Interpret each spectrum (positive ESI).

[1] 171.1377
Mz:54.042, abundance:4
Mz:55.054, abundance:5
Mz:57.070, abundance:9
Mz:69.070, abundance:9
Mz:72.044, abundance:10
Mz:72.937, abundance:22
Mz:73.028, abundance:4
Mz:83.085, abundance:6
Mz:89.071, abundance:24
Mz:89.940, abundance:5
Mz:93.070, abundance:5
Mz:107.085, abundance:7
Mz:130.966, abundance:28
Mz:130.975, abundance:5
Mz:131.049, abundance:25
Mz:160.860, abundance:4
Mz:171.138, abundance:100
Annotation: Likely formula C10H18O2 ([M+H]+, ion C10H19O2+). Elutes at 625 s.

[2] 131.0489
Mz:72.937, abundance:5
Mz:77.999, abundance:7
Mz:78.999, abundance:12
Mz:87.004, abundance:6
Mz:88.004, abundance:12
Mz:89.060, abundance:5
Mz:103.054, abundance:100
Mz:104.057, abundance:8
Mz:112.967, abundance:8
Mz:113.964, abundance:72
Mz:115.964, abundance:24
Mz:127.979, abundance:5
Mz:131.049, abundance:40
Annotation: Composition C9H7O+; not identified further. May be an in-source fragment. Elutes at 618 s.

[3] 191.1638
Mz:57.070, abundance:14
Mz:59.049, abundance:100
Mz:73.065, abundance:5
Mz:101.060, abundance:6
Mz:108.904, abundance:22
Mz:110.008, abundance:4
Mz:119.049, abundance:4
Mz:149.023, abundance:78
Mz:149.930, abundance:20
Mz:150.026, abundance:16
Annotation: Likely formula C10H22O3 ([M+H]+, ion C10H23O3+). Much of the strong signal is not assigned to this ion. Elutes at 618 s.

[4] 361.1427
Mz:75.026, abundance:47
Mz:151.076, abundance:6, assignment:C9H11O2+
Mz:163.076, abundance:4
Mz:182.191, abundance:12
Mz:249.092, abundance:13, assignment:C17H13O2+ (C6H8O2 lost)
Mz:256.210, abundance:4
Mz:259.074, abundance:48, assignment:C18H11O2+ (C5H10O2 lost)
Mz:277.085, abundance:60, assignment:C18H13O3+ (C5H8O lost)
Mz:287.071, abundance:15, assignment:C19H11O3+ (C4H10O lost)
Mz:305.080, abundance:100, assignment:C19H13O4+ (C4H8 lost)
Mz:306.084, abundance:13
Annotation: Tentative composition C23H21O4+. Confidence 0.61. Elutes at 621 s.
Chance of each structure for C23H20O4 [M+H]+: 0.12 Cc1coc2c1c1c(c3oc(=O)cc(-c4ccccc4)c32)CCC(C)(C)O1 | 0.88 something else

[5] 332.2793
Mz:81.069, abundance:5, assignment:C6H9+
Mz:83.085, abundance:12, assignment:C6H11+
Mz:91.054, abundance:4, assignment:C7H7+
Mz:93.070, abundance:6, assignment:C7H9+
Mz:95.085, abundance:47, assignment:C7H11+
Mz:97.065, abundance:11, assignment:C6H9O+
Mz:98.984, abundance:16
Mz:107.085, abundance:25, assignment:C8H11+
Mz:109.101, abundance:20, assignment:C8H13+
Mz:119.085, abundance:5, assignment:C9H11+
Mz:121.101, abundance:23, assignment:C9H13+
Mz:135.117, abundance:100, assignment:C10H15+ (C8H23NO4 lost)
Mz:149.060, abundance:20
Mz:149.132, abundance:14, assignment:C11H17+ (C7H21NO4 lost)
Mz:153.127, abundance:13, assignment:C10H17O+ (C8H21NO3 lost)
Annotation: Likely formula C18H34O4 ([M+NH4]+, ion C18H38NO4+). Confidence 0.86. Elutes at 631 s.

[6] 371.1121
Mz:81.033, abundance:8, assignment:C5H5O+
Mz:101.059, abundance:13, assignment:C5H9O2+
Mz:103.054, abundance:6, assignment:C8H7+
Mz:111.044, abundance:19, assignment:C6H7O2+
Mz:131.049, abundance:39, assignment:C9H7O+
Mz:133.028, abundance:4, assignment:C8H5O2+
Mz:135.044, abundance:55, assignment:C8H7O2+
Mz:149.023, abundance:63, assignment:C8H5O3+
Mz:150.027, abundance:4
Mz:151.039, abundance:4, assignment:C8H7O3+
Mz:157.065, abundance:5, assignment:C11H9O+
Mz:161.059, abundance:17, assignment:C10H9O2+
Mz:163.038, abundance:5, assignment:C9H7O3+
Mz:173.059, abundance:4, assignment:C11H9O2+ (C9H10O5 lost)
Mz:175.039, abundance:4, assignment:C10H7O3+ (C10H12O4 lost)
Mz:189.054, abundance:35, assignment:C11H9O3+ (C9H10O4 lost)
Mz:201.054, abundance:100, assignment:C12H9O3+ (C8H10O4 lost)
Mz:202.058, abundance:8
Mz:205.049, abundance:30, assignment:C11H9O4+ (C9H10O3 lost)
Mz:231.064, abundance:4
Mz:268.263, abundance:18
Mz:277.088, abundance:4
Mz:305.081, abundance:5, assignment:C19H13O4+ (CH6O3 lost)
Mz:317.080, abundance:5, assignment:C20H13O4+ (3 H2O lost)
Mz:323.093, abundance:5
Annotation: Likely paulownin, OC12COC(c3ccc4c(c3)OCO4)C1COC2c1ccc2c(c1)OCO2 or a close isomer (C20H18O7, [M+H]+). Confidence 0.87. Elutes at 625 s.
Chance of each structure for C20H18O7 [M+H]+: 0.30 sesamolin, c1cc2c(cc1OC1OCC3C(c4ccc5c(c4)OCO5)OCC13)OCO2 | 0.23 paulownin, OC12COC(c3ccc4c(c3)OCO4)C1COC2c1ccc2c(c1)OCO2 | 0.10 4-Hydroxysesamin, OC1OC(c2ccc3c(c2)OCO3)C2COC(c3ccc4c(c3)OCO4)C12 | 0.08 Sesaminone, O=C(c1ccc2c(c1)OCO2)C1COC(c2ccc3c(c2)OCO3)C1CO | 0.29 something else

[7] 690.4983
Mz:57.070, abundance:7, assignment:C4H9+
Mz:71.085, abundance:21, assignment:C5H11+
Mz:85.101, abundance:12, assignment:C6H13+
Mz:87.044, abundance:14, assignment:C4H7O2+
Mz:89.060, abundance:100, assignment:C4H9O2+
Mz:133.086, abundance:35, assignment:C6H13O3+
Mz:177.112, abundance:4, assignment:C8H17O4+
Annotation: [M+NH4]+ of C33H68O13; best candidate, uncertain: CCCCCCCCCOCCOCCOCCOCCOCCOCCOCCOCCOCCOCCOCCOCCO. Confidence 0.51. Elutes at 631 s.
Chance of each structure for C33H68O13 [M+NH4]+: 0.51 CCCCCCCCCOCCOCCOCCOCCOCCOCCOCCOCCOCCOCCOCCOCCO | 0.49 something else

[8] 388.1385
Mz:103.054, abundance:21, assignment:C8H7+
Mz:131.049, abundance:100, assignment:C9H7O+
Mz:132.052, abundance:5
Mz:149.023, abundance:4, assignment:C8H5O3+
Mz:161.059, abundance:54, assignment:C10H9O2+
Mz:201.054, abundance:4, assignment:C12H9O3+ (C8H13NO4 lost)
Annotation: Tentative composition C20H22NO7+. Confidence 0.51. Elutes at 619 s.

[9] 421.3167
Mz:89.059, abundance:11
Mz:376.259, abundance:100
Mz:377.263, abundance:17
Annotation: Candidate ion formulas, none certain: C23H41N4O3+, score 0.26. Precursor loses C2H7N to 376.259. Small ions: 89.059 C4H9O2+. Elutes at 630 s.

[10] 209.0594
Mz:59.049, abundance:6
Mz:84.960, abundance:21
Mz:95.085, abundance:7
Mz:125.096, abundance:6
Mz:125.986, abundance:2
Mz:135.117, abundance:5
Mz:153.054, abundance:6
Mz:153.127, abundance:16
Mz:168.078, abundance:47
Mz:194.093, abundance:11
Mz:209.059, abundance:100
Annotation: Small ions: 59.049 C3H7O+. Elutes at 630 s.

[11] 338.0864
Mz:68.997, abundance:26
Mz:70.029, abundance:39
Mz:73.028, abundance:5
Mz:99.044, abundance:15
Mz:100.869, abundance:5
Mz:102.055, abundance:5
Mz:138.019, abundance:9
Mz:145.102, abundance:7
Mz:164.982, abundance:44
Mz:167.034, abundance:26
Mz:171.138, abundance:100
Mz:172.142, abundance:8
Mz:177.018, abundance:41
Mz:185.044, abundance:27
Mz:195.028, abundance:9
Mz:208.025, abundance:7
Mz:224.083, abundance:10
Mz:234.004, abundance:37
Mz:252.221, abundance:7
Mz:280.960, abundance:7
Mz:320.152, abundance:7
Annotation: Small ions: 102.055 C4H8NO2+, 99.044 C5H7O2+, 73.028 C3H5O2+, 70.029 C3H4NO+. Elutes at 621 s.

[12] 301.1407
Mz:60.081, abundance:18
Mz:67.054, abundance:12, assignment:C5H7+
Mz:113.059, abundance:24, assignment:C6H9O2+ (C10H13NaO2 lost)
Mz:137.060, abundance:30, assignment:C8H9O2+ (C8H13NaO2 lost)
Mz:153.055, abundance:100, assignment:C8H9O3+ (C8H13NaO lost)
Mz:187.041, abundance:15
Mz:251.737, abundance:16
Mz:255.065, abundance:19
Annotation: Tentative composition C16H22NaO4+. Confidence 0.76. Elutes at 624 s.

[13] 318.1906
Mz:55.018, abundance:18, assignment:C3H3O+
Mz:113.060, abundance:100, assignment:C6H9O2+
Mz:114.063, abundance:5
Mz:115.039, abundance:4, assignment:C5H7O3+
Mz:139.002, abundance:8
Mz:157.049, abundance:21, assignment:C7H9O4+ (C8H19NO2 lost)
Annotation: Likely formula C15H24O6 ([M+NH4]+, ion C15H28NO6+). Confidence 0.89. Elutes at 626 s.
Chance of each structure for C15H24O6 [M+NH4]+: 0.23 2-[2-(2-prop-2-enoyloxypropoxy)propoxy]propyl prop-2-enoate, C=CC(=O)OCC(C)OCC(C)OCC(C)OC(=O)C=C | 0.17 C=CC(=O)OCC(C)OCC(C)OC(C)COC(=O)C=C | 0.10 C=CC(=O)OC(C)COCC(C)OCC(C)OC(=O)C=C | 0.04 3-[3-(3-prop-2-enoyloxypropoxy)propoxy]propyl prop-2-enoate, C=CC(=O)OCCCOCCCOCCCOC(=O)C=C | 0.46 something else

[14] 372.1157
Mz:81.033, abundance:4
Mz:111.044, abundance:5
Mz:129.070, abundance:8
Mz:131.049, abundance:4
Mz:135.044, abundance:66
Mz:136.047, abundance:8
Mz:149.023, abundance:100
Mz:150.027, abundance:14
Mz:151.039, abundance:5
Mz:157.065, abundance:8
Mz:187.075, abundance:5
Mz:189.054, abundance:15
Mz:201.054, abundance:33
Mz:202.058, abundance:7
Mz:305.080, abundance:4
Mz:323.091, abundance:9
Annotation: Small ions: 129.070 C10H9+. Elutes at 617 s.

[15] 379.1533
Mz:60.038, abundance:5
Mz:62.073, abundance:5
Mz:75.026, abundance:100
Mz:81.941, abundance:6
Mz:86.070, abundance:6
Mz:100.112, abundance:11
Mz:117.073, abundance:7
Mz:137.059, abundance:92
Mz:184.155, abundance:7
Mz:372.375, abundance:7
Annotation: Candidate ion formulas, none certain: C15H27N2O7S+, score 0.17. Small ions: 100.112 C6H14N+. Elutes at 628 s.

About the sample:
The study covers: Aspergillaceae sp., Meruliaceae sp.
Mass spectrometer: Q Exactive Plus
Method: reverse phase LC-MS/MS, Q Exactive Plus
Material: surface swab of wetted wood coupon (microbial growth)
Extract: ethanol swab extract
Data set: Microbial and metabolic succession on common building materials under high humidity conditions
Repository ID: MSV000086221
